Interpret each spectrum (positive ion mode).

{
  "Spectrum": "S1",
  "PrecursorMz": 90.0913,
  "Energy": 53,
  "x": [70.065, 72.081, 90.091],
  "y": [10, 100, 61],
  "ann": ["", "C4H10N+ (H2O lost)", "C4H12NO+ precursor"]
}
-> Likely Dimethylethanolamine, CN(C)CCO (C4H11NO, [M+H]+). Likely class: Organonitrogen compounds. Confidence 0.77. The spectrum may be mixed. Elutes at 14.7 min.
Structure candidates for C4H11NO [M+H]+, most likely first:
  Dimethylethanolamine, CN(C)CCO, p=0.77
  other, p=0.23

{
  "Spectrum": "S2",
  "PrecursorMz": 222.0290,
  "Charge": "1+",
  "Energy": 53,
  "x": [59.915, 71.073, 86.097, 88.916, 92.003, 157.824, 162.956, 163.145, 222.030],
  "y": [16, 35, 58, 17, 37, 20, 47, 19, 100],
  "ann": ["", "", "C5H12N+", "", "", "", "C2H5KO4P+ (C3H9N lost)", "", "C5H14KNO4P+ precursor"]
}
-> Likely Phosphocholine, C[N+](C)(C)CCOP(=O)([O-])O (C5H14NO4P, [M+K]+). Confidence 0.83. Elutes at 14.6 min.
Structure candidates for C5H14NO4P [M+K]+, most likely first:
  Phosphocholine, C[N+](C)(C)CCOP(=O)([O-])O, p=0.83
  other, p=0.17

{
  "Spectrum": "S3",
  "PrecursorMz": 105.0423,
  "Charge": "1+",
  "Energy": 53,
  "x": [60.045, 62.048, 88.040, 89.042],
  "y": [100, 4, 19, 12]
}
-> The ion is C4H6N2Na+. Another ion of the same compound would help confirm this. Some main peaks are unassigned, so the spectrum may be mixed. Elutes at 14.7 min.

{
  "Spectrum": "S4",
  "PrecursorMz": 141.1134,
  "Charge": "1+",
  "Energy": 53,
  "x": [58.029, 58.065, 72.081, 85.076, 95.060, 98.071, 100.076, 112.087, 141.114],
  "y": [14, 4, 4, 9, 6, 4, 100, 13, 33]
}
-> The ion is C6H13N4+. Elutes at 14.7 min.

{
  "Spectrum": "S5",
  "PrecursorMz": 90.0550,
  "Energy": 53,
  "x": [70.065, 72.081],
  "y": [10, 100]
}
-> Tentative composition C3H8NO2+. Some main peaks are unassigned, so the spectrum may be mixed. Elutes at 14.6 min.

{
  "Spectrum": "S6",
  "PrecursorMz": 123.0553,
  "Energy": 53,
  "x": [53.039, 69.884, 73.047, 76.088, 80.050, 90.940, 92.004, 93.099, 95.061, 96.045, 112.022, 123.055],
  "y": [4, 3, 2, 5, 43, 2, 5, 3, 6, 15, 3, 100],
  "ann": ["C4H5+ (C2H2N2O lost)", "", "", "", "C5H6N+ (HNCO lost)", "", "", "", "C5H7N2+ (CO lost)", "C5H6NO+ (HCN lost)", "", "C6H7N2O+ precursor"]
}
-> Likely Nicotinamide, NC(=O)c1cccnc1 (C6H6N2O, [M+H]+). Likely class: Pyridines and derivatives. Confidence 0.88. Elutes at 14.6 min.
Structure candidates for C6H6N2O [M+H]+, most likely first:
  Nicotinamide, NC(=O)c1cccnc1, p=0.88
  Isonicotinamide, NC(=O)c1ccncc1, p=0.04
  other, p=0.08

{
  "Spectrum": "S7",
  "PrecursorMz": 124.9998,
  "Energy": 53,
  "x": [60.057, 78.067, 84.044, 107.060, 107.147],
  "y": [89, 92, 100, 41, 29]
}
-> Tentative composition C2H6O4P+. May be an in-source fragment. Some main peaks are unassigned, so the spectrum may be mixed. Elutes at 14.6 min.

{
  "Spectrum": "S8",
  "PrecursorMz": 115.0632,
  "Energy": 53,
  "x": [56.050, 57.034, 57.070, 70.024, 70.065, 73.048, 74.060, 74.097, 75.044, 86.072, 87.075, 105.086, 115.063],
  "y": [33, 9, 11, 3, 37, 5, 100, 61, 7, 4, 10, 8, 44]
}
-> By mass alone: 75.044 C3H7O2+, 74.060 C3H8NO+, 70.065 C4H8N+, 57.070 C4H9+, 57.034 C3H5O+, 56.050 C3H6N+. Often a marker: 70.065 (proline immonium); isomers are possible. The spectrum may be mixed. Elutes at 14.7 min.

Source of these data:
Species: Mus musculus
Acquired on: Thermo Q Exactive Orbitrap
Dose: 3 µg per mouse
Treatment: intracerebroventricular leptin
Material: duodenum intestinal content
Time: 4 h after injection
Sample: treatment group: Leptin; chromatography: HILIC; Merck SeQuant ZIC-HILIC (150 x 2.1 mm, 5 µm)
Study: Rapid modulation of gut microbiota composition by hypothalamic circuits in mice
